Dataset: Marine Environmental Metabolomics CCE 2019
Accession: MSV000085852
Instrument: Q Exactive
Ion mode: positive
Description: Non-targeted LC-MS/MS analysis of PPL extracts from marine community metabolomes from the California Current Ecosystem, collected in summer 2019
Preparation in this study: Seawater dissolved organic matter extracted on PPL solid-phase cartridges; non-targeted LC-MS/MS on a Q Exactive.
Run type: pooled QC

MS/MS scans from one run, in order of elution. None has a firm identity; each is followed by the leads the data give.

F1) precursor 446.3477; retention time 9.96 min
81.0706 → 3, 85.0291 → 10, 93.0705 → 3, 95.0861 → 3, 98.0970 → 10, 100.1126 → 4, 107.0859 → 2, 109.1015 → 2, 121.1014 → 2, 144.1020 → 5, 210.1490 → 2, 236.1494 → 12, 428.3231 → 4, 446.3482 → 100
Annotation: Fragments: 236.1494 C10H22NO5+, 98.0970 C6H12N+. Likely formula C24H47NO6 ([M+H]+, ion C24H48NO6+).

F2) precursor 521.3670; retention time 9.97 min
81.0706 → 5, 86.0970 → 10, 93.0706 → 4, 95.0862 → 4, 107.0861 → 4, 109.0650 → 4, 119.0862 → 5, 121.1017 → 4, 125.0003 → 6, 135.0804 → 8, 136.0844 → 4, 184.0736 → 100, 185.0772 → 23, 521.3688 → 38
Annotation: By mass alone: 119.0862 C9H11+, 86.0970 C5H12N+.

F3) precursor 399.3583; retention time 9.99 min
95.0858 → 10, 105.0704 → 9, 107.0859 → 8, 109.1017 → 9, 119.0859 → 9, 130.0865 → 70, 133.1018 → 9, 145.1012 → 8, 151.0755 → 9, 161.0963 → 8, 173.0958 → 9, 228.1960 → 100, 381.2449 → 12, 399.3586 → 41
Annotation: Main product ions: 228.1960 C13H26NO2+, 130.0865 C6H12NO2+. Likely formula C23H46N2O3 ([M+H]+, ion C23H47N2O3+).

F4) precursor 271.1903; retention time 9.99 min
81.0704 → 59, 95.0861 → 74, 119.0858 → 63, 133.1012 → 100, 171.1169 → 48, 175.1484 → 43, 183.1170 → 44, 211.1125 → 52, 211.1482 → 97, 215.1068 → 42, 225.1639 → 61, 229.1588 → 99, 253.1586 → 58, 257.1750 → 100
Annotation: Fragment formulas: 257.1750 C14H25O4+, 133.1012 C10H13+, 119.0858 C9H11+, 95.0861 C7H11+. Tentative composition C15H27O4+.

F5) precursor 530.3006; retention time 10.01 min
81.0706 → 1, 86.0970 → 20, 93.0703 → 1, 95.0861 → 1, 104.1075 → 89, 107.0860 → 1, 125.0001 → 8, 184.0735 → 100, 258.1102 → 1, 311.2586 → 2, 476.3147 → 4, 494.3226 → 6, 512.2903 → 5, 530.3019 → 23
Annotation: By mass alone: 104.1075 C5H14NO+, 86.0970 C5H12N+. Possible markers: 104.1075 (choline).

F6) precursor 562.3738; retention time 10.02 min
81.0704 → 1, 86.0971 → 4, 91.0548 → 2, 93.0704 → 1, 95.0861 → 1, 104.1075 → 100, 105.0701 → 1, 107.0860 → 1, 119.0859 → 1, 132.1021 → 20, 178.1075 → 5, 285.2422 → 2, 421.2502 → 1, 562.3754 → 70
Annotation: Fragments: 178.1075 C7H16NO4+, 132.1021 C6H14NO2+, 104.1075 C5H14NO+, 86.0971 C5H12N+. Tentatively LDGCC 22:6, CCC=CCC=CCC=CCC=CCC=CCC=CCCC(=O)OCC(O)COC(OCC[N+](C)(C)C)C(=O)[O-] or a related isomer (C32H51NO7, [M+H]+). Class: Glycerolipids.
Chance of each structure for C32H51NO7 [M+H]+: 0.67 LDGCC 22:6, CCC=CCC=CCC=CCC=CCC=CCC=CCCC(=O)OCC(O)COC(OCC[N+](C)(C)C)C(=O)[O-] | 0.03 CCC=CCC=CCC=CCC=CCC=CCC=CCCC(=O)OC(CO)COC(OCC[N+](C)(C)C)C(=O)[O-] (in silico) | 0.30 other

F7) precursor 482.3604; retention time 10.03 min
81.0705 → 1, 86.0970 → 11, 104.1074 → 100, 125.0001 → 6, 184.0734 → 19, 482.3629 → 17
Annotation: Peaks explained: 184.0734 C5H15NO4P+, 125.0001 C2H6O4P+, 104.1074 C5H14NO+, 86.0970 C5H12N+. Likely the lipid LPC O-16:0 (C24H52NO6P, [M+H]+).

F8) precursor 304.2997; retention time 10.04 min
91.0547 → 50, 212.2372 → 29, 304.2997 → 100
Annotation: Fragment formulas: 212.2372 C14H30N+, 91.0547 C7H7+. [M]+ of C21H38N: Benzododecinium, CCCCCCCCCCCC[N+](C)(C)Cc1ccccc1, or an isomer much like it. Class: Benzene and substituted derivatives.
Chance of each structure for C21H38N [M]+: 0.97 Benzododecinium, CCCCCCCCCCCC[N+](C)(C)Cc1ccccc1 | 0.03 other

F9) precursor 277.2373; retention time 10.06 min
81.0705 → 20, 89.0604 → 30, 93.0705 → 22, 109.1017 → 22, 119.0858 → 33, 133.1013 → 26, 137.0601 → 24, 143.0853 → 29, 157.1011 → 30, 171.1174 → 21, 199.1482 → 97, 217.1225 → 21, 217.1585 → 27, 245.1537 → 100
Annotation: The ion is C15H33O4+. A better scan would help confirm this. Much of the strong signal is not assigned to this ion.

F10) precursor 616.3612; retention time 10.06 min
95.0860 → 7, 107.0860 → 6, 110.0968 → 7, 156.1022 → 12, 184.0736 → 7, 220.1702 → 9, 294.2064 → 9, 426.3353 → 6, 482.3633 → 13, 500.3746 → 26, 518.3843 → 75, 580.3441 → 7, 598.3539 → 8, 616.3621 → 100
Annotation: Losses from the precursor: H2O to 598.3539. By mass alone: 156.1022 C8H14NO2+, 110.0968 C7H12N+, 107.0860 C8H11+, 95.0860 C7H11+.

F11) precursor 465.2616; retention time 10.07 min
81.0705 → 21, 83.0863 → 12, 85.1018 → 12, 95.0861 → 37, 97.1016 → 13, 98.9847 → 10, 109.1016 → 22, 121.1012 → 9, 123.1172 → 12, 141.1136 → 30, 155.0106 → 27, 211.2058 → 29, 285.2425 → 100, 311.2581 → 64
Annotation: Main product ions: 285.2425 C17H33O3+, 211.2058 C14H27O+, 155.0106 C3H8O5P+, 95.0861 C7H11+. A weak lead: LPG 16:1, C22H43O9P, [M+H-H2O]+.

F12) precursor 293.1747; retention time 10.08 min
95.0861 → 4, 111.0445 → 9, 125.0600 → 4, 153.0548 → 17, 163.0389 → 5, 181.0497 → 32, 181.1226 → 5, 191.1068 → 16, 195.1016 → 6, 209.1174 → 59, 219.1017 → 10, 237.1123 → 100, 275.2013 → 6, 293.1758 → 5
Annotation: Losses from the precursor: C4H8 to 237.1123. Likely formula C17H24O4 ([M+H]+, ion C17H25O4+).

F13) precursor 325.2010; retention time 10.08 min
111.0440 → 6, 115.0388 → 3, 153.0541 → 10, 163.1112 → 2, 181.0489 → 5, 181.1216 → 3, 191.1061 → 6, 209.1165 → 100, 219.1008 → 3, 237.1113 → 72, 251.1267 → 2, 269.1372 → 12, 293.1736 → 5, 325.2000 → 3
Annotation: Tentative composition C18H29O5+. A better scan would help confirm this.

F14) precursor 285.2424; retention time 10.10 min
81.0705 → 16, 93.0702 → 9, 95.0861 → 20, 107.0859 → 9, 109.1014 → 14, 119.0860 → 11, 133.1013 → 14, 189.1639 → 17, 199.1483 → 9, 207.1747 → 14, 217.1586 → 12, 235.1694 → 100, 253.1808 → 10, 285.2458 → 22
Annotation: Peaks explained: 189.1639 C14H21+, 95.0861 C7H11+, 81.0705 C6H9+. The ion is C17H33O3+.

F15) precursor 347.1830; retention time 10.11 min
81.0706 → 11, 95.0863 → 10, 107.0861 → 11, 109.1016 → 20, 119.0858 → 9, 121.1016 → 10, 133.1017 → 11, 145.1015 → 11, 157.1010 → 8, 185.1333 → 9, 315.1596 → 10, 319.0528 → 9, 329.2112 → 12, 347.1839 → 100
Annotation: Fragments: 109.1016 C8H13+, 107.0861 C8H11+, 81.0706 C6H9+. Tentative composition C18H28NaO5+.

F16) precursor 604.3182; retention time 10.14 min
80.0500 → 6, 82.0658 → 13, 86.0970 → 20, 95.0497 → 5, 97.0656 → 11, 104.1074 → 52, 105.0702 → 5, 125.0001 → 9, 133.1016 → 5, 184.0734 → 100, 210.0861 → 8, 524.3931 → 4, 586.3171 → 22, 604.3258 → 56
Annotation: By mass alone: 104.1074 C5H14NO+, 97.0656 C6H9O+, 95.0497 C6H7O+, 86.0970 C5H12N+, 82.0658 C5H8N+, 80.0500 C5H6N+. Possible markers: 104.1074 (choline).

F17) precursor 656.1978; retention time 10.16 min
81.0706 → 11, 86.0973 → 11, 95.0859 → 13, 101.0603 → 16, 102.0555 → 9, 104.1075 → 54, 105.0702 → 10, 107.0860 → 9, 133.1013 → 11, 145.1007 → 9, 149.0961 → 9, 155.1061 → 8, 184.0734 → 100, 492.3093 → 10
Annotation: By mass alone: 133.1013 C10H13+, 107.0860 C8H11+, 105.0702 C8H9+, 104.1075 C5H14NO+, 102.0555 C4H8NO2+, 101.0603 C5H9O2+, 95.0859 C7H11+, 81.0706 C6H9+. Possible markers: 104.1075 (choline).

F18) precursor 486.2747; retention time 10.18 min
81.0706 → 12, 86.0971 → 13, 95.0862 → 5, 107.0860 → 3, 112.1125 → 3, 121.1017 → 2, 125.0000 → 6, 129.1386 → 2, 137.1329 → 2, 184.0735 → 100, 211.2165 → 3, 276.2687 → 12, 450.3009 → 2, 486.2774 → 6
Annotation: By mass alone: 95.0862 C7H11+, 86.0971 C5H12N+, 81.0706 C6H9+.

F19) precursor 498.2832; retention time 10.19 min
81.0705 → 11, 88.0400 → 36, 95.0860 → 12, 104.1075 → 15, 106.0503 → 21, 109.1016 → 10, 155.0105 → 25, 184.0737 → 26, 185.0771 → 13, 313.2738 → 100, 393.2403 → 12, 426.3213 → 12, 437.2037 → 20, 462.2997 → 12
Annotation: Fragments: 184.0737 C5H15NO4P+, 155.0105 C3H8O5P+, 106.0503 C3H8NO3+, 88.0400 C3H6NO2+. The ion is C22H45NO9P+.

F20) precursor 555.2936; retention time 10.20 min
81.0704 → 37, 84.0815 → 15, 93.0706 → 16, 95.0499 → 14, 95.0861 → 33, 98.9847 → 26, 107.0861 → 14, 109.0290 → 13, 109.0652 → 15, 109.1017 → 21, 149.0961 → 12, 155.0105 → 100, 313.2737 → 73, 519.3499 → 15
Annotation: By mass alone: 109.1017 C8H13+, 109.0652 C7H9O+, 107.0861 C8H11+, 95.0861 C7H11+, 95.0499 C6H7O+, 93.0706 C7H9+, 84.0815 C5H10N+, 81.0704 C6H9+.

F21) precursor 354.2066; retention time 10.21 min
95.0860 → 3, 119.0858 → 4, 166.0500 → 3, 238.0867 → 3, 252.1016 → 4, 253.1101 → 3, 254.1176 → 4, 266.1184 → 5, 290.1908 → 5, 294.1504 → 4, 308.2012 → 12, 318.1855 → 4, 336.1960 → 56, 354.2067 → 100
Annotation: Losses from the precursor: CH2O2 to 308.2012. Fragment formulas: 308.2012 C21H26NO+, 290.1908 C21H24N+, 266.1184 C17H16NO2+, 254.1176 C16H16NO2+. The ion is C22H28NO3+.

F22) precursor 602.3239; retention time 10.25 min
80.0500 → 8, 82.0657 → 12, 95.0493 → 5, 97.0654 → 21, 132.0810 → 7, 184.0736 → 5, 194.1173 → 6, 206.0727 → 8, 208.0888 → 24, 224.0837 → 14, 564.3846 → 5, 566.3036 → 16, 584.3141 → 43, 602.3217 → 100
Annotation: Losses from the precursor: H2O to 584.3141, 2 H2O to 566.3036. By mass alone: 132.0810 C9H10N+, 97.0654 C6H9O+, 95.0493 C6H7O+, 82.0657 C5H8N+, 80.0500 C5H6N+.

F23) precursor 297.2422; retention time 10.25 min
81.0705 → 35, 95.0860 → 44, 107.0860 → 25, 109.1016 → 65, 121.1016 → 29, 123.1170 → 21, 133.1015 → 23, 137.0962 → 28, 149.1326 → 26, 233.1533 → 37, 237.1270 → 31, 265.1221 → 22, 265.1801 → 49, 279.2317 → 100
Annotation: Losses from the precursor: H2O to 279.2317. Assigned ions: 109.1016 C8H13+, 95.0860 C7H11+. The ion is C18H33O3+.

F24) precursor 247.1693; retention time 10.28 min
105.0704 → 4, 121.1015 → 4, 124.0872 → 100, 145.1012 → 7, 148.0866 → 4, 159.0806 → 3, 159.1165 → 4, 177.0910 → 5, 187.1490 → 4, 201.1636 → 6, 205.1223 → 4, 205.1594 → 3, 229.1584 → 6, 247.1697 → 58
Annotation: Fragments: 201.1636 C15H21+, 145.1012 C11H13+. The ion is C16H23O2+.

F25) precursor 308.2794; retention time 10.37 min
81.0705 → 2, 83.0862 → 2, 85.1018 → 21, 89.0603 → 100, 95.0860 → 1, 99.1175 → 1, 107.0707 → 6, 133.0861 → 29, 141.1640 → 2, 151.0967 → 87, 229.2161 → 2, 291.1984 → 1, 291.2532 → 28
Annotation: Losses from the precursor: NH3 to 291.2532. Main product ions: 291.2532 C16H35O4+, 151.0967 C6H15O4+, 107.0707 C4H11O3+, 85.1018 C6H13+. Tentatively 2-[2-(2-decoxyethoxy)ethoxy]ethanol, CCCCCCCCCCOCCOCCOCCO or a related isomer (C16H34O4, [M+NH4]+).
Chance of each structure for C16H34O4 [M+NH4]+: 0.56 2-[2-(2-decoxyethoxy)ethoxy]ethanol, CCCCCCCCCCOCCOCCOCCO | 0.11 2-[2-[2-(8-methylnonoxy)ethoxy]ethoxy]ethanol, CC(C)CCCCCCCOCCOCCOCCO | 0.33 other

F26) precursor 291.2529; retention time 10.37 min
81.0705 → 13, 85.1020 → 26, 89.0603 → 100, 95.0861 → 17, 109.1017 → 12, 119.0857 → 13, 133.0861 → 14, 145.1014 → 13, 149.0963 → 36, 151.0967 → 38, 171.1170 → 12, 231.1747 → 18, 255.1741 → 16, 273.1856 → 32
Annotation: Tentatively 2-[2-(2-decoxyethoxy)ethoxy]ethanol, CCCCCCCCCCOCCOCCOCCO or a related isomer (C16H34O4, [M+H]+).
Chance of each structure for C16H34O4 [M+H]+: 0.41 2-[2-(2-decoxyethoxy)ethoxy]ethanol, CCCCCCCCCCOCCOCCOCCO | 0.59 other

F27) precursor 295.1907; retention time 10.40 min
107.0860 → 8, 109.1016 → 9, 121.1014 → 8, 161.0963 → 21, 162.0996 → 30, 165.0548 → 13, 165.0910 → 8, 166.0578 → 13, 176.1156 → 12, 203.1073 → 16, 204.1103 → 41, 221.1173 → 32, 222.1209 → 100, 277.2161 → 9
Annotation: Main product ions: 221.1173 C13H17O3+, 165.0910 C10H13O2+, 165.0548 C9H9O3+, 161.0963 C11H13O+, 109.1016 C8H13+, 107.0860 C8H11+. Likely formula C17H26O4 ([M+H]+, ion C17H27O4+). Much of the strong signal is not assigned to this ion.

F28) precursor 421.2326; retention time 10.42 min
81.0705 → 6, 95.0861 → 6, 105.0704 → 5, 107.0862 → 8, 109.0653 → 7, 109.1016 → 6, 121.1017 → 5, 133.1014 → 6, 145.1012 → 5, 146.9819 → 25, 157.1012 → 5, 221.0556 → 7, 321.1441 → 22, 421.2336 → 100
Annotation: [M+Na]+ of C18H39O7P; best candidate, uncertain: Tri(butoxyethyl)phosphate, CCCCOCCOP(=O)(OCCOCCCC)OCCOCCCC. A better scan would help confirm this.
Chance of each structure for C18H39O7P [M+Na]+: 0.57 Tri(butoxyethyl)phosphate, CCCCOCCOP(=O)(OCCOCCCC)OCCOCCCC | 0.43 other

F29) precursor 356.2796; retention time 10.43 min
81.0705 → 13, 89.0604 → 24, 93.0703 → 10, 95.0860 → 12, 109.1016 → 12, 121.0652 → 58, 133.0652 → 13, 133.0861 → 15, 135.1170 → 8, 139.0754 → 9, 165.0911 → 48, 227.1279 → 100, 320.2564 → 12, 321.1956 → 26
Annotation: Assigned ions: 227.1279 C12H19O4+, 121.0652 C8H9O+. Likely formula C20H34O4 ([M+NH4]+, ion C20H38NO4+).
